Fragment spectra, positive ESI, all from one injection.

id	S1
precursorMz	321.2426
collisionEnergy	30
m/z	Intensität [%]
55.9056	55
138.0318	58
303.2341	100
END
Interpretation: The ion is C20H33O3+. A better scan would help confirm this. The spectrum may be mixed. Retention 1.4 min.

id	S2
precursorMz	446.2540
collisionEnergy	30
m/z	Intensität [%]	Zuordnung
88.1121	71
99.0443	21	C5H7O2+
102.1274	27
103.1148	23
119.0854	100	C9H11+
133.1018	59	C10H13+
135.0803	38	C9H11O+
307.9180	20
339.4029	20
389.1418	20
END
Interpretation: The ion is C25H36NO6+. A better scan would help confirm this. The spectrum may be mixed. Retention 1.4 min.

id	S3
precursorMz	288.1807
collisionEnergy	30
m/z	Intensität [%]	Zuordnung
62.0601	16	C2H8NO+
88.0760	34	C4H10NO+
106.0863	100	C4H12NO2+
154.1482	19
186.0843	16
227.2009	22
END
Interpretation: The ion is C14H26NO5+. A better scan would help confirm this. The spectrum may be mixed. Retention 1.5 min.

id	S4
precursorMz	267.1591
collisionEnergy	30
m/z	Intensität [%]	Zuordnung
64.9751	55
109.0653	63	C7H9O+
109.1014	100	C8H13+
123.0807	100	C8H11O+
169.0861	96	C9H13O3+
209.1186	72
248.1316	56
END
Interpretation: Tentative composition C15H23O4+. The spectrum may be mixed. Retention 1.5 min.

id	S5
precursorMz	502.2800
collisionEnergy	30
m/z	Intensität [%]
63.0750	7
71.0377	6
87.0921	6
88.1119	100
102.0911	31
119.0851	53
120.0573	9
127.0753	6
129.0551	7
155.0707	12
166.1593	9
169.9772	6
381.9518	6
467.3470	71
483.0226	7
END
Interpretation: Small ions: 166.1593 C11H20N+, 127.0753 C7H11O2+, 119.0851 C9H11+, 102.0911 C5H12NO+, 88.1119 C5H14N+. No confident formula. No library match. The spectrum may be mixed. Retention 1.4 min.

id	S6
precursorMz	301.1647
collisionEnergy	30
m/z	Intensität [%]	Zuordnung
97.0646	65	C6H9O+
111.0804	90	C7H11O+
129.0910	100	C7H13O2+
250.8464	73
END
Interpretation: Tentative composition C15H25O6+. A better scan would help confirm this. Retention 1.5 min.

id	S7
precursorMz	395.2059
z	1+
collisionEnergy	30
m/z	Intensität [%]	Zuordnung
55.0178	100	C3H3O+
81.0698	53	C6H9+
83.0856	23	C6H11+
95.0853	7	C7H11+
99.0803	17	C6H11O+
111.0796	6	C7H11O+
153.0912	12	C9H13O2+
155.1063	11	C9H15O2+
169.0867	7
175.1747	6
225.1118	97	C12H17O4+
281.3250	6
375.2651	7
395.2057	9	precursor
END
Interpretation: Tentative composition C21H31O7+. The spectrum may be mixed. Retention 1.5 min.

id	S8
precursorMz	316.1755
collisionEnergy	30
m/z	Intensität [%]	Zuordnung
87.9326	17
102.0910	100	C5H12NO+
111.0439	35	C6H7O2+
123.1163	25	C9H15+
129.1100	15
184.9326	14
216.1236	56	C10H18NO4+
END
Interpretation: Tentative composition C15H26NO6+. The spectrum may be mixed. Retention 1.5 min.

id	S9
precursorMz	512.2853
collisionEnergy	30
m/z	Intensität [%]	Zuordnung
69.1024	74
88.1125	100
89.0597	77	C4H9O2+
97.0643	66	C6H9O+
108.0629	74
121.1019	76	C9H13+
133.0869	86
378.3683	70
END
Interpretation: Tentative composition C26H42NO9+. A better scan would help confirm this. Retention 1.5 min.

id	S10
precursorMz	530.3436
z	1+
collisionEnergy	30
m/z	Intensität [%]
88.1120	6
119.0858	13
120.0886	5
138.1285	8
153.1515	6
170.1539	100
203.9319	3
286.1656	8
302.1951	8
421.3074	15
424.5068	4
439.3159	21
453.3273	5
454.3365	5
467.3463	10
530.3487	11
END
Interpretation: Small ions: 170.1539 C10H20NO+, 119.0858 C9H11+, 88.1120 C5H14N+. Ranked ion formulas (unconfirmed): C26H48N3O8+ (58% of fragment height). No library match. Retention 1.4 min.

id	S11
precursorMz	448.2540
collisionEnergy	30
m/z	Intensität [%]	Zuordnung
88.1121	100	C5H14N+
123.0798	28	C8H11O+
169.0874	22	C12H11N+•
403.0659	24
END
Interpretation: Tentative composition C21H38NO9+. Another ion of the same compound would help confirm this. The spectrum may be mixed. Retention 1.5 min.

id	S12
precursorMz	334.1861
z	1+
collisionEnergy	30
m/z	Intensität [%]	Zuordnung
55.0542	24	C4H7+
57.0333	35	C3H5O+
69.0698	53	C5H9+
71.0672	27
95.9907	24
97.0648	100	C6H9O+
99.0441	41	C5H7O2+
101.0596	45	C5H9O2+
109.0643	33	C7H9O+
111.0799	47	C7H11O+
113.0597	31	C6H9O2+
115.0760	31	C6H11O2+
131.0706	41	C6H11O3+
149.0607	38
153.1681	21
END
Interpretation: Ion C15H28NO7+, likely [M+NH4]+ of C15H24O7; structure open. Retention 1.5 min.

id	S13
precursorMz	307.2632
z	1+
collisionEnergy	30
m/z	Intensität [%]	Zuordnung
95.0855	55	C7H11+
97.1020	34	C7H13+
109.1012	53	C8H13+
121.1016	53	C9H13+
123.1168	64	C9H15+
127.1109	39	C8H15O+
134.0772	35
139.1120	70	C9H15O+
149.1322	49	C11H17+
167.1430	53	C11H19O+
198.0705	30
219.1392	41
307.2633	100	precursor
END
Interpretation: Ion C20H35O2+, likely [M+H]+ of C20H34O2; structure open. Retention 1.5 min.
Chance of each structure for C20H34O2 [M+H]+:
- Incensole, CC1=CCC2(C(C)C)CCC(C)(O2)C(O)CCC(C)=CCC1 (0.23)
- CC(C)C1CCC2C(CCC3C(C)(C(=O)O)CCCC23C)C1 (0.04)
- Kauran-16,17-diol, CC1(C)CCCC2(C)C1CCC13CC(CCC12)C(O)(CO)C3 (0.03)
- none of these (0.70)

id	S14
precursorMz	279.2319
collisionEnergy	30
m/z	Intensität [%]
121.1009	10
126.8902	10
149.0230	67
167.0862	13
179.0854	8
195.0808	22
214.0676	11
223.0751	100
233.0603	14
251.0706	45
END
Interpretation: The ion is C18H31O2+. A better scan would help confirm this. Much of the strong signal is not assigned to this ion. The spectrum may be mixed. Retention 1.5 min.

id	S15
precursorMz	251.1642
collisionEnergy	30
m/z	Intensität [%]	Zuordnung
89.9055	16
109.0646	29	C7H9O+
109.9871	18
123.0813	26
141.8625	17
151.1112	100	C10H15O+
END
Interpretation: Tentative composition C15H23O3+. The spectrum may be mixed. Retention 1.5 min.

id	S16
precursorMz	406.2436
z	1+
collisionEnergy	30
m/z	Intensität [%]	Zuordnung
88.1123	100	C5H14N+
101.0598	77	C5H9O2+
113.0088	63	CH5O6+
122.8748	61
END
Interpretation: Tentative composition C19H36NO8+. A better scan would help confirm this. Retention 1.4 min.

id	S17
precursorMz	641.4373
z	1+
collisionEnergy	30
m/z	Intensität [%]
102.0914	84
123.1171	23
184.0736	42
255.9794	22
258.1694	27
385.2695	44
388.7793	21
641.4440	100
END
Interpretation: Small ions: 123.1171 C9H15+, 102.0914 C5H12NO+. No confident formula. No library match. Retention 1.4 min.

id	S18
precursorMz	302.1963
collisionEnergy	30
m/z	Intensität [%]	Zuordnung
86.0497	86
97.0645	82	C6H9O+
121.1013	100	C9H13+
219.7605	90
END
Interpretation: Tentative composition C15H28NO5+. Retention 1.4 min.

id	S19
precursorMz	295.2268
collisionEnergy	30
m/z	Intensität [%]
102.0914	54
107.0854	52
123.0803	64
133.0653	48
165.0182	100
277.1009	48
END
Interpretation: The ion is C18H31O3+. A better scan would help confirm this. The spectrum may be mixed. Retention 1.5 min.

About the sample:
Organism: Caenorhabditis elegans
Acquired on: Thermo Orbitrap ID-X Tribrid
Study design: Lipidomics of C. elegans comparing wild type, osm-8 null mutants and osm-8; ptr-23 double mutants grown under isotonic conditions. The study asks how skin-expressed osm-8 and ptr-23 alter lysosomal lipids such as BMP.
Genotype: osm-8(dr170) mutant
Time: day 1 adult
Material: whole worms (day 1 adults)
Method: positive mode lipidomics, C18
Medium: NGM plates with OP50, 51 mM NaCl
Dataset: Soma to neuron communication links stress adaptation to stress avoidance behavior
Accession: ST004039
